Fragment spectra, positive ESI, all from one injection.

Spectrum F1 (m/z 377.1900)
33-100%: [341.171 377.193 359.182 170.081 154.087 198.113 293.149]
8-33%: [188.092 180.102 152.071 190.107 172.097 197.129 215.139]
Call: Low-mass fragments fit 170.081 C8H12NO3+, 154.087 C8H12NO2+, 152.071 C8H10NO2+. Formula candidates: C16H29N2O8+ (98% of fragment height). RT = 99 s

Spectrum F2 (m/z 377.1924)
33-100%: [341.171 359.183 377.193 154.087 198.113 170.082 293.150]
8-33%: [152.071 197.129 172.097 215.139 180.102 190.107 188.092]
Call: Neutral losses: H2O to 359.183, 2 H2O to 341.171, C6H10O5 to 215.139, C6H12O6 to 197.129. Low-mass fragments fit 172.097 C8H14NO3+, 170.082 C8H12NO3+, 154.087 C8H12NO2+. Formula candidates: C16H29N2O8+ (98% of fragment height). If right, neutral C16H28N2O8, [M+H]+. RT = 93 s

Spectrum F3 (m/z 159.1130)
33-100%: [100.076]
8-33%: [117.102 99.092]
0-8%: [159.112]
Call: Neutral losses: C2H2O to 117.102, C2H4O2 to 99.092. [M+H]+ of C7H14N2O2, probably N-(3-acetamidopropyl)acetamide, CC(=O)NCCCNC(C)=O. Likely class: Carboxylic acids and derivatives. RT = 76 s.
Possible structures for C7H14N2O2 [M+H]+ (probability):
- N-(3-acetamidopropyl)acetamide, CC(=O)NCCCNC(C)=O 0.72
- something else 0.28

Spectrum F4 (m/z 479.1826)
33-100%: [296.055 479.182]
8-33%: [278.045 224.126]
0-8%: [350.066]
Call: Formula candidates: C26H27N2O7+ (100% of fragment height). RT = 90 s

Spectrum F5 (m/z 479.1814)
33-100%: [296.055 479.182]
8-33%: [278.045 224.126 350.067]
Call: Formula candidates: C26H27N2O7+ (96% of fragment height). If right, neutral C26H26N2O7, [M+H]+. RT = 97 s

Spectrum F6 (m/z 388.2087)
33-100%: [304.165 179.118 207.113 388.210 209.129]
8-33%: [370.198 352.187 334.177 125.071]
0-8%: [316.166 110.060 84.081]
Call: Neutral losses: H2O to 370.198, 2 H2O to 352.187, 3 H2O to 334.177. Likely formula C17H29N3O7 ([M+H]+, ion C17H30N3O7+). RT = 87 s.
Possible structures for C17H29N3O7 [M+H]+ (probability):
- O=C(CNCCCCC1NC(=O)C2CCCN2C1=O)C(O)C(O)C(O)CO (in silico) 0.20
- something else 0.80

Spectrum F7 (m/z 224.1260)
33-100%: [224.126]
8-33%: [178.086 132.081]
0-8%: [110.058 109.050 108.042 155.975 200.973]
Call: Ion formula probably C10H19NNaO3+. RT = 100 s

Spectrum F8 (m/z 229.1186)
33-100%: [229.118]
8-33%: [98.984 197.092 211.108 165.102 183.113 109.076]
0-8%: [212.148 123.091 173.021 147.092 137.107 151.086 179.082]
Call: Neutral losses: H2O to 211.108, CH4O to 197.092, CH2O2 to 183.113, CH2O2 + H2O to 165.102. Likely formula C10H16N2O4 ([M+H]+, ion C10H17N2O4+). RT = 85 s

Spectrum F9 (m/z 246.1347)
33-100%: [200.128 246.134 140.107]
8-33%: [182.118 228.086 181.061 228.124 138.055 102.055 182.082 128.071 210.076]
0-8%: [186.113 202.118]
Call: Neutral losses: H2O to 228.124, CH2O2 + H2O to 182.118. Likely formula C11H19NO5 ([M+H]+, ion C11H20NO5+). Likely class: Carboxylic acids and derivatives. RT = 83 s

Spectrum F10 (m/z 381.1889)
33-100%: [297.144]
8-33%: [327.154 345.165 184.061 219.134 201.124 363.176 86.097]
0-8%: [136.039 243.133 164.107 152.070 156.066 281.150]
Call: Ion formula probably C18H30NaO7+. The call may need more than this one scan. RT = 78 s

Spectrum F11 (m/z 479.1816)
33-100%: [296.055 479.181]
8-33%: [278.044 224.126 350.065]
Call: Formula candidates: C26H27N2O7+ (87% of fragment height). If right, neutral C26H26N2O7, [M+H]+. RT = 103 s

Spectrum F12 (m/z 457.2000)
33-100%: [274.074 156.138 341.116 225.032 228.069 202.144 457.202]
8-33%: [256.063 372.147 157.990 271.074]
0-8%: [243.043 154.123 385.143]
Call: Formula candidates: C21H33N2O7S+ (94% of fragment height). RT = 84 s

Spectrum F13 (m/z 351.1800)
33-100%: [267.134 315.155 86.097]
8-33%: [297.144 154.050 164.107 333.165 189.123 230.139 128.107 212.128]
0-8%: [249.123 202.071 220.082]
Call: Low-mass fragments fit 86.097 C5H12N+. Commonly read as 86.097 (leucine or isoleucine immonium), though other structures fit. RT = 83 s

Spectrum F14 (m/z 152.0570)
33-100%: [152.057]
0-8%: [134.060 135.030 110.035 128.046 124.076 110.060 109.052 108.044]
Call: Neutral losses: NH3 to 135.030, HNCO to 109.052. Ion formula C5H6N5O+; adduct and structure open. RT = 92 s

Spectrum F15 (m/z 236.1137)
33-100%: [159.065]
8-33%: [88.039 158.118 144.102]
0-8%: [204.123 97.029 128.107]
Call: Likely formula C9H14O6 ([M+NH4]+, ion C9H18NO6+). A better scan would help confirm this. RT = 90 s.
Possible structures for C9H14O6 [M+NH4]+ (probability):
- triacetin, CC(=O)OCC(COC(C)=O)OC(C)=O 0.31
- CC(=O)OCC1OCOC2COCOC21 0.04
- [2-(acetyloxymethyl)-1,3-dioxolan-2-yl]methyl acetate, CC(=O)OCC1(COC(C)=O)OCCO1 0.03
- something else 0.62

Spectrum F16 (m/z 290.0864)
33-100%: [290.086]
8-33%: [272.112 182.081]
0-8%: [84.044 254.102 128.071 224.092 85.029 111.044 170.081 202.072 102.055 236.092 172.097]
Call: Ion formula probably C11H16NO8+. A better scan would help confirm this. RT = 79 s

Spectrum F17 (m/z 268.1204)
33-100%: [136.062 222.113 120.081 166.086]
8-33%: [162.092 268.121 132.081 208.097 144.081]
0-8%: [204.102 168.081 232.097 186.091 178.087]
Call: Likely formula C13H17NO5 ([M+H]+, ion C13H18NO5+). RT = 104 s

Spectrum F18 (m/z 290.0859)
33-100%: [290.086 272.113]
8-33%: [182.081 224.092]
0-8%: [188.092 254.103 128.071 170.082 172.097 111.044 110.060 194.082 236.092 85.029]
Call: Ion formula probably C11H16NO8+. A better scan would help confirm this. RT = 85 s

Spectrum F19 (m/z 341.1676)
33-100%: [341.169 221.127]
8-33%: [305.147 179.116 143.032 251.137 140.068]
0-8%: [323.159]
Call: Neutral losses: 2 H2O to 305.147, C6H10O5 to 179.116. RT = 100 s

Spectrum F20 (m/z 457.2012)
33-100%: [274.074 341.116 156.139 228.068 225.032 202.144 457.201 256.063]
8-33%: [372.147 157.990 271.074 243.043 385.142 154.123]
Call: Low-mass fragments fit 156.139 C9H18NO+. Formula candidates: C21H33N2O7S+ (95% of fragment height). RT = 87 s

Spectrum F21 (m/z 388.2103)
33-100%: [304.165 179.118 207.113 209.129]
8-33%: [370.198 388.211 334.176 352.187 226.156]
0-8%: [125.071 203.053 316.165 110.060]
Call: Likely formula C17H29N3O7 ([M+H]+, ion C17H30N3O7+). Likely class: Carboxylic acids and derivatives. RT = 100 s.
Possible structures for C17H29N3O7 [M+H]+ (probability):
- O=C(CNCCCCC1NC(=O)C2CCCN2C1=O)C(O)C(O)C(O)CO (in silico) 0.20
- something else 0.80

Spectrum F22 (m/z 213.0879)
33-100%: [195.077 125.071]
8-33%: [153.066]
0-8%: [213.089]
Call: Neutral losses: H2O to 195.077, C2H4O2 to 153.066. Tentatively O=C(O)CC1NC(=O)C2CCCN2C1=O or a related isomer (C9H12N2O4, [M+H]+). Likely class: Carboxylic acids and derivatives. RT = 90 s.
Possible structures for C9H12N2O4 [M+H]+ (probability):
- O=C(O)CC1NC(=O)C2CCCN2C1=O 0.57
- something else 0.43

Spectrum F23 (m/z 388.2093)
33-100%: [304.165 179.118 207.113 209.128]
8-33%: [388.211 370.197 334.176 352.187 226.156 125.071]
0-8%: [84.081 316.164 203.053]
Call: Neutral losses: H2O to 370.197, 2 H2O to 352.187. Likely formula C17H29N3O7 ([M+H]+, ion C17H30N3O7+). RT = 95 s.
Possible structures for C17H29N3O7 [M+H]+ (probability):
- O=C(CNCCCCC1NC(=O)C2CCCN2C1=O)C(O)C(O)C(O)CO (in silico) 0.20
- something else 0.80

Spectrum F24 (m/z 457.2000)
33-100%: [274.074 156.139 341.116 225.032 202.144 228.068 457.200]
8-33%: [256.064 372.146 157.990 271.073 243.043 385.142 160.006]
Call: Low-mass fragments fit 156.139 C9H18NO+. Formula candidates: C21H33N2O7S+ (96% of fragment height). RT = 88 s

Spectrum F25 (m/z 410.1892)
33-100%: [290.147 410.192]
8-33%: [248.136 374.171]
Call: Neutral losses: C6H10O5 to 248.136. Likely formula C17H29N3O7 ([M+Na]+, ion C17H29N3NaO7+). Likely class: Carboxylic acids and derivatives. Another ion of the same compound would help confirm this. RT = 89 s

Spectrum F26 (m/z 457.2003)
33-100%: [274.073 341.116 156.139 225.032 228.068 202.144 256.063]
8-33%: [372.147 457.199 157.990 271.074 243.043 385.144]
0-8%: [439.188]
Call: Low-mass fragments fit 156.139 C9H18NO+. Formula candidates: C21H33N2O7S+ (98% of fragment height). RT = 99 s

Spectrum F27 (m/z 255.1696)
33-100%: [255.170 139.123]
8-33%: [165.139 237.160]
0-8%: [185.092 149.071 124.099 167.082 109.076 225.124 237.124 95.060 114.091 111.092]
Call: Neutral losses: H2O to 237.160. Low-mass fragments fit 165.139 C10H17N2+, 139.123 C8H15N2+, 109.076 C6H9N2+. Formula candidates: C13H23N2O3+ (84% of fragment height). If right, neutral C13H22N2O3, [M+H]+. RT = 80 s

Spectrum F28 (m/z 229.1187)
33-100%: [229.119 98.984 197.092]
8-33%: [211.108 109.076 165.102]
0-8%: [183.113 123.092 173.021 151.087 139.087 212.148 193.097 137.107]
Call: Neutral losses: H2O to 211.108, CH4O to 197.092, CH2O2 to 183.113, CH2O2 + H2O to 165.102. Likely formula C10H16N2O4 ([M+H]+, ion C10H17N2O4+). RT = 79 s

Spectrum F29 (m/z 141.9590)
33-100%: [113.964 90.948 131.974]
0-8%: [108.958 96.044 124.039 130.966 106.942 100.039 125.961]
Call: Reads as inorganic or metal-containing ion. RT = 105 s

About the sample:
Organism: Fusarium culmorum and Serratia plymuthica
Instrument: Q-Exactive
Preparation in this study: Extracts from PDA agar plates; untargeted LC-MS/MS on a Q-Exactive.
Treatment: co-culture interaction zone
Medium: PDA agar
Dataset: Fusarium - Serratia Interaction
